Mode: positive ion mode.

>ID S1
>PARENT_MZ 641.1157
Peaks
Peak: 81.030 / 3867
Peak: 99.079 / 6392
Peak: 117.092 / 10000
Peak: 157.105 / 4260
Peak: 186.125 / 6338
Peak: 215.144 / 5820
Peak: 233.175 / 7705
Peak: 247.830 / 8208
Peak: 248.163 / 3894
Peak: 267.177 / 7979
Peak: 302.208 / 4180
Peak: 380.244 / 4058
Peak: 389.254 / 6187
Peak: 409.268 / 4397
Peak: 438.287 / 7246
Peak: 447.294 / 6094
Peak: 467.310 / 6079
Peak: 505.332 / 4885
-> Best ion formula, uncertain: C30H25O16+. This scan alone may not settle the call. Much of the strong signal is not assigned to this ion. Retention 9.8 min.

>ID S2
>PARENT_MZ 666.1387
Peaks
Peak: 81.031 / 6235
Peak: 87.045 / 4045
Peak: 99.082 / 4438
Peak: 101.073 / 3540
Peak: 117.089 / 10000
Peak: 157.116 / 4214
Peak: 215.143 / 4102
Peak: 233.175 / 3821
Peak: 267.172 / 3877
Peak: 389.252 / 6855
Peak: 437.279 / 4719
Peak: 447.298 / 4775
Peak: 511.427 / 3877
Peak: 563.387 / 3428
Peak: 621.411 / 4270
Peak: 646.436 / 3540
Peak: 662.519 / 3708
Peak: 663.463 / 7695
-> Reads as inorganic or metal-containing ion. This scan alone may not settle the call. Retention 9.9 min.

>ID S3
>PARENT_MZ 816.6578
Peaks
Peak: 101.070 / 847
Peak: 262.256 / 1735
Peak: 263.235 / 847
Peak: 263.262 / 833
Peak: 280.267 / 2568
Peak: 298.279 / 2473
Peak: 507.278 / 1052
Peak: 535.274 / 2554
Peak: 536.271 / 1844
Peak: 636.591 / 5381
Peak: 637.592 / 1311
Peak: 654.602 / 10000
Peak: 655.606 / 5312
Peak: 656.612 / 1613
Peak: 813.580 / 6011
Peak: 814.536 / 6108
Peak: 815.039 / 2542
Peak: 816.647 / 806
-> Composition C46H90NO10+; not identified further. This scan alone may not settle the call. Retention 9.9 min.

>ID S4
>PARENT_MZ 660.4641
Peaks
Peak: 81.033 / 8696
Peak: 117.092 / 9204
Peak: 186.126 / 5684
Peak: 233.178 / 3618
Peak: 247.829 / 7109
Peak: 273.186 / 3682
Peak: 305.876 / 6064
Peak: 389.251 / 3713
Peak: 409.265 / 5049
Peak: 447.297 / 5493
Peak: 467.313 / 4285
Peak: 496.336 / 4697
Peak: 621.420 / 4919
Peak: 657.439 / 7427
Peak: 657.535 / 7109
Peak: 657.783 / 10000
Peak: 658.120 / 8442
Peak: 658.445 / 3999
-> Fragments with one fitting formula: 117.092 C6H13O2+. Retention 9.9 min.

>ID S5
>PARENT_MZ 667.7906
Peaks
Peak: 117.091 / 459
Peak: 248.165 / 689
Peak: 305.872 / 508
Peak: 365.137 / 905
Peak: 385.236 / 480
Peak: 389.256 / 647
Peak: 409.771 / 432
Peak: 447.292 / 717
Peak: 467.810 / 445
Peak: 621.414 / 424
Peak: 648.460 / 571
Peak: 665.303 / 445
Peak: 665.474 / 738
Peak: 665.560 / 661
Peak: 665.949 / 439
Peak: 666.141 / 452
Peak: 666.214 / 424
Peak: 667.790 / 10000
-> Reads as inorganic or metal-containing ion. This scan alone may not settle the call. Retention 9.9 min.

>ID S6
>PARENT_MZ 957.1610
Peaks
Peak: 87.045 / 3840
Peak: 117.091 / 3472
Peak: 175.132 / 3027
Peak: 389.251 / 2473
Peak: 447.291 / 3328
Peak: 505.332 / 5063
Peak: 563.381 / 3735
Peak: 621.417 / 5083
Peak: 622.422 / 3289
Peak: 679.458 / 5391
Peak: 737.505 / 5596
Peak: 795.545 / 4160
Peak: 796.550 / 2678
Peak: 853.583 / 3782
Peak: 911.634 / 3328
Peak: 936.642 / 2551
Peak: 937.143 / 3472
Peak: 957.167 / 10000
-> Fragments with one fitting formula: 117.091 C6H13O2+, 87.045 C4H7O2+. Retention 9.8 min.

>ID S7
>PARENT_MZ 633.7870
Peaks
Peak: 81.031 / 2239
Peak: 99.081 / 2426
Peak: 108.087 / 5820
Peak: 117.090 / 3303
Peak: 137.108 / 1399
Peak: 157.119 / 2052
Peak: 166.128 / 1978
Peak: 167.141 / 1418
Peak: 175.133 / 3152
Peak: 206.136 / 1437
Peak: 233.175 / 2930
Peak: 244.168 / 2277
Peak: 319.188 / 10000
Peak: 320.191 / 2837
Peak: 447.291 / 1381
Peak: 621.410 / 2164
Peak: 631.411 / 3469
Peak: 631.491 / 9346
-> Fragments with one fitting formula: 137.108 C8H13N2+, 99.081 C6H11O+. Retention 9.8 min.

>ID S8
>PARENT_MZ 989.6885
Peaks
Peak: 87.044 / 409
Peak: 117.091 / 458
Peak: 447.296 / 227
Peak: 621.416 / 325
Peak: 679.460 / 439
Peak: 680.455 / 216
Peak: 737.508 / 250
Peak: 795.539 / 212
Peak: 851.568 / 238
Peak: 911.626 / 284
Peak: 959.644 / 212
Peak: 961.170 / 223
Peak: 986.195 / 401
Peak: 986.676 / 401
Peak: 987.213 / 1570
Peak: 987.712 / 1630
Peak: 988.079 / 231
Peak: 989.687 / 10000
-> Fragments with one fitting formula: 117.091 C6H13O2+, 87.044 C4H7O2+. Retention 9.9 min.

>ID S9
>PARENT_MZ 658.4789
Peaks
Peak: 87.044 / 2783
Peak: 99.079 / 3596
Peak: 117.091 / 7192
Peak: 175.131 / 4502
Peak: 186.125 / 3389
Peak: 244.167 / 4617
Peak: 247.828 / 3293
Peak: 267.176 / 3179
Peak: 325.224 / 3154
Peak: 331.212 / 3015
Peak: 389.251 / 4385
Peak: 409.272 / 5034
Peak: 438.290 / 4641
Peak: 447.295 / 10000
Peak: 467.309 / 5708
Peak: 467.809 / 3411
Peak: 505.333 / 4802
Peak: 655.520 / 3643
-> Fragments with one fitting formula: 117.091 C6H13O2+, 87.044 C4H7O2+. Retention 10.0 min.

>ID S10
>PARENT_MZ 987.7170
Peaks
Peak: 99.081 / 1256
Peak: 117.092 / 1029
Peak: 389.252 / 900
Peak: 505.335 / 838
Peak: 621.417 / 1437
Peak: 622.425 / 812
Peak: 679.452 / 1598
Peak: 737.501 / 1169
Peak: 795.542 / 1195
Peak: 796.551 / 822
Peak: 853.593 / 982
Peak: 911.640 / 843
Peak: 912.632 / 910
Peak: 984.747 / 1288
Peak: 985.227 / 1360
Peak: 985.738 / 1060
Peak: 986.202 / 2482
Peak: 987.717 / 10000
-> Best ion formula, uncertain: C57H100N2O9P+. Retention 9.9 min.

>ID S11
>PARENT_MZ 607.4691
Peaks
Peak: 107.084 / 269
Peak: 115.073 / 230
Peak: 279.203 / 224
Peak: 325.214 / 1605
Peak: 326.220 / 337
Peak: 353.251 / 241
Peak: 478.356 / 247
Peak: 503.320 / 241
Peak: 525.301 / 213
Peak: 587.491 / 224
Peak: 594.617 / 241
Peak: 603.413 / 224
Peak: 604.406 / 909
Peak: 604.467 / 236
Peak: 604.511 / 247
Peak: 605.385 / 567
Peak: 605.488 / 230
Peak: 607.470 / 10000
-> Best ion formula, uncertain: C38H64NaO4+. Retention 9.8 min.

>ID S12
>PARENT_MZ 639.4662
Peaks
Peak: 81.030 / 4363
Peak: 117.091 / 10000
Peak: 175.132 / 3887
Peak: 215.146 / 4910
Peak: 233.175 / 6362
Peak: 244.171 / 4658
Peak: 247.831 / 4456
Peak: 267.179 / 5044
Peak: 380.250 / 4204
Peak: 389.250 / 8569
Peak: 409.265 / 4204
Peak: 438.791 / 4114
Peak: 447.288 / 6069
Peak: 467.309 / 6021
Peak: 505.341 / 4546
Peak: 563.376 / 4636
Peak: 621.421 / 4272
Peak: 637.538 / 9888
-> Fragments with one fitting formula: 117.091 C6H13O2+. Retention 9.8 min.

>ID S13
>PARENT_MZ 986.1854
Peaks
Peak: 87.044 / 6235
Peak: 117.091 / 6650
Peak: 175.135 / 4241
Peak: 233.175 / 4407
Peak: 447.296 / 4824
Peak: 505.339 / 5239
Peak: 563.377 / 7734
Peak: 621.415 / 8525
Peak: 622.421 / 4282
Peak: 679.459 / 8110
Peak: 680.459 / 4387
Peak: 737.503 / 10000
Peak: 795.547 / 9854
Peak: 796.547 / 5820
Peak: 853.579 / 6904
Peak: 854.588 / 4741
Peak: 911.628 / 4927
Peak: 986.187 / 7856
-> Fragments with one fitting formula: 117.091 C6H13O2+, 87.044 C4H7O2+. Retention 10.0 min.

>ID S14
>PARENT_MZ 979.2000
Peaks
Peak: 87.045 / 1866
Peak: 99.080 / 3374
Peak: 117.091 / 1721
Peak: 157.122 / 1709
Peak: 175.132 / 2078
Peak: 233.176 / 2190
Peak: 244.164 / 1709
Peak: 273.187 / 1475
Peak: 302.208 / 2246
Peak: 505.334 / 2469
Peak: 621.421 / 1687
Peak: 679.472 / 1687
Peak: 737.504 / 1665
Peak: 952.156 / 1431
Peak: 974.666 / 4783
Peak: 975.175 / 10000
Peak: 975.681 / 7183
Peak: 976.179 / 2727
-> Fragments with one fitting formula: 117.091 C6H13O2+. Retention 9.9 min.

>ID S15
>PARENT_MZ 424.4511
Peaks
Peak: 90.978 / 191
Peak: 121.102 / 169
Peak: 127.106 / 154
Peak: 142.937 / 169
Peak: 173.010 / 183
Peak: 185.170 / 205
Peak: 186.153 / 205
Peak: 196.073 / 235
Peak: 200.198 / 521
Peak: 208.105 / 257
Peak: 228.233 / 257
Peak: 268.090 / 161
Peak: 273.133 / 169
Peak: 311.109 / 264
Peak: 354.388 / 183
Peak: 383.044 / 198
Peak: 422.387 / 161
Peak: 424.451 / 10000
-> Best ion formula, uncertain: C28H58NO+. This scan alone may not settle the call. Retention 9.9 min.

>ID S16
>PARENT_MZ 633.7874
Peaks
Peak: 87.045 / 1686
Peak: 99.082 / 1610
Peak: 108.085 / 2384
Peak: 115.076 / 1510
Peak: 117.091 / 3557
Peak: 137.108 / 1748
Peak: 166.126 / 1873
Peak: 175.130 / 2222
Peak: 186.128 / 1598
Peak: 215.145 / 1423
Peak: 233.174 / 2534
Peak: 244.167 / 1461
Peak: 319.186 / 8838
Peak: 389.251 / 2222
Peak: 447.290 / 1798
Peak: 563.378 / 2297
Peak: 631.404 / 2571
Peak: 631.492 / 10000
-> Fragments with one fitting formula: 137.108 C8H13N2+, 117.091 C6H13O2+, 115.076 C6H11O2+. Retention 9.8 min.

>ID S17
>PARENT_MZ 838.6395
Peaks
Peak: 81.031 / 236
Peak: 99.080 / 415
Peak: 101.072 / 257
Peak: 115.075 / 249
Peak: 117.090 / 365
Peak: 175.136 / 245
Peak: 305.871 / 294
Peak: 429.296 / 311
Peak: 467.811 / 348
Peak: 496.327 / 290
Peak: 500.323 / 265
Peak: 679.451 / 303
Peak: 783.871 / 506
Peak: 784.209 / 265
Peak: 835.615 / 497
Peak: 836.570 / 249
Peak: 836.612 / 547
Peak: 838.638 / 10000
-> Composition C46H89NNaO10+; not identified further. This ion alone may not settle the call. Retention 9.8 min.

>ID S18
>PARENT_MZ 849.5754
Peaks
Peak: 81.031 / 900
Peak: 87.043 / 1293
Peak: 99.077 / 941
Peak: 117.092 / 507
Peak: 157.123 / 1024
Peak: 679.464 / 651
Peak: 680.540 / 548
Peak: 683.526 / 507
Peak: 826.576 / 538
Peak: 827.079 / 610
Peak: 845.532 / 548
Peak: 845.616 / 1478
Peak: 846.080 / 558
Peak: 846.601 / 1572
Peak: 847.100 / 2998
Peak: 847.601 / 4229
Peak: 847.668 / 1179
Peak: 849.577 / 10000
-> Fragments with one fitting formula: 157.123 C9H17O2+, 117.092 C6H13O2+. Retention 9.8 min.

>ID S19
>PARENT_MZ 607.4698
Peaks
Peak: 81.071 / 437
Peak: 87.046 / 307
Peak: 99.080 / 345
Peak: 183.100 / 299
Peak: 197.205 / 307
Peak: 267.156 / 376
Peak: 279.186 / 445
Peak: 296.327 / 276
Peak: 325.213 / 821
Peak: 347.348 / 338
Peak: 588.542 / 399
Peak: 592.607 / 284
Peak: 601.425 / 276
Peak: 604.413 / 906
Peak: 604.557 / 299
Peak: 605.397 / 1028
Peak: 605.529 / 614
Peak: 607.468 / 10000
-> Best ion formula, uncertain: C38H64NaO4+. This scan alone may not settle the call. Retention 9.8 min.

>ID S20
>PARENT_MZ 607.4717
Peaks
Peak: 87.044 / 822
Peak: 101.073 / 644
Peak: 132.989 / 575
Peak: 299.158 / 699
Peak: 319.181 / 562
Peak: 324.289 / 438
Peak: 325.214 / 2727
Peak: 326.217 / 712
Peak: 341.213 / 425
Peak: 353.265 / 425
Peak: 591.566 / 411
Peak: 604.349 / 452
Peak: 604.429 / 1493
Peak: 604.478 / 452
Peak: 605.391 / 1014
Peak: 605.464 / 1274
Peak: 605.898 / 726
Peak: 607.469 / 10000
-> Best ion formula, uncertain: C38H64NaO4+. This scan alone may not settle the call. Retention 9.9 min.

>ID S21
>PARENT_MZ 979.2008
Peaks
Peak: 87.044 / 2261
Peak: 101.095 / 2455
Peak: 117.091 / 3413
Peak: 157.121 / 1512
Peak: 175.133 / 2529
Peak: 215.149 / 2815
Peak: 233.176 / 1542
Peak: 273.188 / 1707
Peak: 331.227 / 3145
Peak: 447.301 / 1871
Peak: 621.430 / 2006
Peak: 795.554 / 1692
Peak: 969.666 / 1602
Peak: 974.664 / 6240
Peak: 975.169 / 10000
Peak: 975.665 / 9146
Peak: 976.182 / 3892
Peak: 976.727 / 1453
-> Fragments with one fitting formula: 117.091 C6H13O2+, 87.044 C4H7O2+. Retention 9.9 min.

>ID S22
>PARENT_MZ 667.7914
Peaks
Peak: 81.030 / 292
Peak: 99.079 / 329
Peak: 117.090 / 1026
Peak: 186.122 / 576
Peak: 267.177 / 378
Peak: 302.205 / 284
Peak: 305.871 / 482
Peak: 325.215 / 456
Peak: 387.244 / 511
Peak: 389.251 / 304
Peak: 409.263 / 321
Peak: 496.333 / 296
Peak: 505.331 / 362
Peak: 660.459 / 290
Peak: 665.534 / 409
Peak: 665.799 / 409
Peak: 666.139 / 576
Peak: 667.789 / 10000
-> Reads as inorganic or metal-containing ion. This scan alone may not settle the call. Retention 9.9 min.

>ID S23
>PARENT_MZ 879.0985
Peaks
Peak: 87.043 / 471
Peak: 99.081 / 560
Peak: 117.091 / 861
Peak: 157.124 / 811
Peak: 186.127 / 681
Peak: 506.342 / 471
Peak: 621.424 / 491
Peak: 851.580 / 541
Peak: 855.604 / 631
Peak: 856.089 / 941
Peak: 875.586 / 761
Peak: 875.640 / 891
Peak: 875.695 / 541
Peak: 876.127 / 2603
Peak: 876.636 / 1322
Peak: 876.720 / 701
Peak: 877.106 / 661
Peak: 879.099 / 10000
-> Fragments with one fitting formula: 99.081 C6H11O+, 87.043 C4H7O2+. Retention 10.0 min.

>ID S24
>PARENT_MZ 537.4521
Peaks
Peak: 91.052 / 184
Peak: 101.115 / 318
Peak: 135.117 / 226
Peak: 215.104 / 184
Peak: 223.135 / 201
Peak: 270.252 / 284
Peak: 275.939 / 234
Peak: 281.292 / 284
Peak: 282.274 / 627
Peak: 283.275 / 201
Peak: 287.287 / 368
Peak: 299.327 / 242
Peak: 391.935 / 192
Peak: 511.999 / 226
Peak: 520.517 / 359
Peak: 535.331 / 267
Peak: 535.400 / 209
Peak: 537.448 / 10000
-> Fragments with one fitting formula: 135.117 C10H15+. Retention 9.8 min.

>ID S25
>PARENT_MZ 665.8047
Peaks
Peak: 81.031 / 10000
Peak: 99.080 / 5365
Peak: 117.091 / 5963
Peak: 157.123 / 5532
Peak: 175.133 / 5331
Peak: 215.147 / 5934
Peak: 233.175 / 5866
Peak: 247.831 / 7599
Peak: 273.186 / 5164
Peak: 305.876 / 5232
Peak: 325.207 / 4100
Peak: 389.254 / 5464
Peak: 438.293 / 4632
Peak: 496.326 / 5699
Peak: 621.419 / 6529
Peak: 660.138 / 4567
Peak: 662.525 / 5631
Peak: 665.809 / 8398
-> Reads as inorganic or metal-containing ion. This scan alone may not settle the call. Retention 9.9 min.

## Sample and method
Organism or sample type: Homo sapiens
MS platform: maXis
Sample: material: feces
Study: Danone fermentation study
